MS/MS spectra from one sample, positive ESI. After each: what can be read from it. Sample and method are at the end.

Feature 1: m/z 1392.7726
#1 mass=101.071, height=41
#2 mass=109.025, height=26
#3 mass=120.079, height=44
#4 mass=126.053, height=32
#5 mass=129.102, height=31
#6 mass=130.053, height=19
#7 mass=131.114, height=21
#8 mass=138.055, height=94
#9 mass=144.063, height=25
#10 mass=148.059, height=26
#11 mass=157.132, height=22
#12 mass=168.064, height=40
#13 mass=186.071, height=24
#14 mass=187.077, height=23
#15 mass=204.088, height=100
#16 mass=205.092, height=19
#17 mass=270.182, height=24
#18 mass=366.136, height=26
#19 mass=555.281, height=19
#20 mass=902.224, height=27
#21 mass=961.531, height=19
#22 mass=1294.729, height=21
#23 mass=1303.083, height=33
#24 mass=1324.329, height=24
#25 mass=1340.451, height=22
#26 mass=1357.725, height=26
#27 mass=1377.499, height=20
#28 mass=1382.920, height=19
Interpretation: Neutral losses: H2O + NH3 to 1357.725. By mass alone: 138.055 C7H8NO2+, 101.071 C4H9N2O+. Elutes at 8.1 min.

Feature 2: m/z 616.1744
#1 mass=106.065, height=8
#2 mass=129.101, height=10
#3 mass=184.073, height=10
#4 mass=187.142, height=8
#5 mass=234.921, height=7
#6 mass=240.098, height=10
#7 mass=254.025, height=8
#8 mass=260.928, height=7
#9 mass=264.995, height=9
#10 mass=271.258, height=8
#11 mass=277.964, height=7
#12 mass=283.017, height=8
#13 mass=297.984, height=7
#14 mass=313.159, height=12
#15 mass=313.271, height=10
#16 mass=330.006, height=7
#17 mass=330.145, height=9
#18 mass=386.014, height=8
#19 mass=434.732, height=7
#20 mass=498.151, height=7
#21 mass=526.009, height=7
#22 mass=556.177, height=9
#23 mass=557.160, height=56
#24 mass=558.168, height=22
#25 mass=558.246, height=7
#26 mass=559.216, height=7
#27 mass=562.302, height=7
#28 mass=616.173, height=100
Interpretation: By mass alone: 106.065 C7H8N+. Elutes at 8.4 min.

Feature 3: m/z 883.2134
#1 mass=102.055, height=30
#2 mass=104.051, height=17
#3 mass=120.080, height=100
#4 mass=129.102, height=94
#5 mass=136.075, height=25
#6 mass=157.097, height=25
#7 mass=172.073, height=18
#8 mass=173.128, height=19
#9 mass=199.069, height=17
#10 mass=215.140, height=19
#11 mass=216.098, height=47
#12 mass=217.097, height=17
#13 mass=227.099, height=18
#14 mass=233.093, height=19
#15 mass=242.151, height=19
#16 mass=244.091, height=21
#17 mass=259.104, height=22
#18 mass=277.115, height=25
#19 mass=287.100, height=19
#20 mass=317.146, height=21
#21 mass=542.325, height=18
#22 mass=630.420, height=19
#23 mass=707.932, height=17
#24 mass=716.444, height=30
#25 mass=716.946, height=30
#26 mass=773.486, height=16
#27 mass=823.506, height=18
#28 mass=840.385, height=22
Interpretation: By mass alone: 102.055 C4H8NO2+. Elutes at 8.3 min.

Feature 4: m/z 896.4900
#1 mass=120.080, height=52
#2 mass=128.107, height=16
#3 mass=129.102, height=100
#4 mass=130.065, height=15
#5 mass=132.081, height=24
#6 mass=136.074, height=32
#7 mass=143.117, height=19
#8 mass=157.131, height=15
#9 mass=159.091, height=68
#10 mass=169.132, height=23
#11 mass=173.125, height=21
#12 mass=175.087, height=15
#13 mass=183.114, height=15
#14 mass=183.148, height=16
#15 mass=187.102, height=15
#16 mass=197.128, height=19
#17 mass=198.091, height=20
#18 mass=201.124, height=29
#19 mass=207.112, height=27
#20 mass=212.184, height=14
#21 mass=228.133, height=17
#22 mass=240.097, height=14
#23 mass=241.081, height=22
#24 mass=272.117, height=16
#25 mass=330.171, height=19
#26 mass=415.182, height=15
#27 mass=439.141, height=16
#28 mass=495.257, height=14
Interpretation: By mass alone: 132.081 C9H10N+, 130.065 C9H8N+. Possible markers: 130.065 (indole methylene). Elutes at 8.0 min.

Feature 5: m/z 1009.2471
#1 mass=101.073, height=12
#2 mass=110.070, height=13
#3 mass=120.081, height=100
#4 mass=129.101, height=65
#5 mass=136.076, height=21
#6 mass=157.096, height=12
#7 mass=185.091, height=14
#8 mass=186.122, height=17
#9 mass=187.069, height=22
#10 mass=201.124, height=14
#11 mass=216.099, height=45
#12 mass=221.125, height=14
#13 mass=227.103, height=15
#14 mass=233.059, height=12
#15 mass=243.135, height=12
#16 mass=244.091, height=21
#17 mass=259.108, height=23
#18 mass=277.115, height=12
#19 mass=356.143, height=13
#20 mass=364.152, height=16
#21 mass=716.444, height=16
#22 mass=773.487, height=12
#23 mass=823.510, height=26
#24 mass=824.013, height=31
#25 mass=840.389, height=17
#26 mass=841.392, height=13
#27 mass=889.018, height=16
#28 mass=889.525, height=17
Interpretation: By mass alone: 136.076 C8H10NO+. Possible markers: 136.076 (tyrosine immonium). Elutes at 8.1 min.

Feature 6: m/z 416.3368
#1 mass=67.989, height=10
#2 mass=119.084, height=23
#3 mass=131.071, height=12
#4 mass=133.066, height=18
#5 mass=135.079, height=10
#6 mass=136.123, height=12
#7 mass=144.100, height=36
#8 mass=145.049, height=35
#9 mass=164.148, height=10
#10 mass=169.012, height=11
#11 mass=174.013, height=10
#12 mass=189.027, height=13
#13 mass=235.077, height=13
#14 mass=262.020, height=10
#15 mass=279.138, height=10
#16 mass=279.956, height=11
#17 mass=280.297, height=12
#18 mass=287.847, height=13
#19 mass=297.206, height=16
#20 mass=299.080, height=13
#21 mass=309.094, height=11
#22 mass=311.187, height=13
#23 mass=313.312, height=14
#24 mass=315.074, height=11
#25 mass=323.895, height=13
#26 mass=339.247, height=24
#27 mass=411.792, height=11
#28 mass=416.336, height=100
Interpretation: Best ion formula, uncertain: C23H46NO5+. The call may need more than this one scan. Elutes at 8.2 min.

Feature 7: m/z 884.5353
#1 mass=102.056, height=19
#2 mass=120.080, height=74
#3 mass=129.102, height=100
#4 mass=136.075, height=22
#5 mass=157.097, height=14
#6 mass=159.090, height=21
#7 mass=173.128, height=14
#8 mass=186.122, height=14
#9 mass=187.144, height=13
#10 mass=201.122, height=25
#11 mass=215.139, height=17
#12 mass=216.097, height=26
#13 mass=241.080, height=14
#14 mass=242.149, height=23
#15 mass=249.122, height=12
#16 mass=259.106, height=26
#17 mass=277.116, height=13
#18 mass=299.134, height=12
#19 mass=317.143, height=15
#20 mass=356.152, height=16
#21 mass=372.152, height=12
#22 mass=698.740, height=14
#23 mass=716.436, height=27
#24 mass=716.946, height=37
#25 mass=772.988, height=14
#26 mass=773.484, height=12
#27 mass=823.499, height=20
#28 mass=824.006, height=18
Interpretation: By mass alone: 102.056 C4H8NO2+. Elutes at 8.0 min.

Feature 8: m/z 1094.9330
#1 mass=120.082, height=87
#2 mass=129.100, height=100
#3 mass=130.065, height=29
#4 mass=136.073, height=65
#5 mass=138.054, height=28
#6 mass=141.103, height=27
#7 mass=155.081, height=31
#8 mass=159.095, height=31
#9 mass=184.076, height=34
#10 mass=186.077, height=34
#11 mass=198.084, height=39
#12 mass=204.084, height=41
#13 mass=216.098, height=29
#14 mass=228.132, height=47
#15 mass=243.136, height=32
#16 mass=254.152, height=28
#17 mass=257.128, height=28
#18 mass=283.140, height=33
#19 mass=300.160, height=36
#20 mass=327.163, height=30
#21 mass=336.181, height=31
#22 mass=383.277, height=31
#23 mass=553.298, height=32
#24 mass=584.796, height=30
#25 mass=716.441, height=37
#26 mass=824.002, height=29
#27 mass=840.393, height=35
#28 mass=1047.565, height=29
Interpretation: By mass alone: 141.103 C7H13N2O+, 130.065 C9H8N+. Possible markers: 130.065 (indole methylene). Elutes at 7.9 min.

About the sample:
Source: Homo sapiens
Acquired on: maXis
Preparation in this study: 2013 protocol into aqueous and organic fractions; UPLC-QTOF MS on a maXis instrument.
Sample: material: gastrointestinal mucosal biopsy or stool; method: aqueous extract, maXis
Dataset: Human dataset
Repository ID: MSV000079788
